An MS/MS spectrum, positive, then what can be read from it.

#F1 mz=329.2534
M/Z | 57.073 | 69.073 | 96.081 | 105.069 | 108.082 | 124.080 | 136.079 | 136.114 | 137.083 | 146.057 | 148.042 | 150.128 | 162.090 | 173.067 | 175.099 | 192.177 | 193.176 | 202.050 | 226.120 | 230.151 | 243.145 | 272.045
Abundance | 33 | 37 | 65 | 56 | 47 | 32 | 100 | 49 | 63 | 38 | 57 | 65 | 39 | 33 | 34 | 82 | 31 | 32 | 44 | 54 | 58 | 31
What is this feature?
Fragments with one fitting formula: 150.128 C10H16N+, 108.082 C7H10N+, 96.081 C6H10N+. No confident formula. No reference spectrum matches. RT = 125 s

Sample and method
Species: Antarctic bacteria
Instrument: Agilent QTOF
Run details: treatment: sodium nitroprusside (SNP)
Data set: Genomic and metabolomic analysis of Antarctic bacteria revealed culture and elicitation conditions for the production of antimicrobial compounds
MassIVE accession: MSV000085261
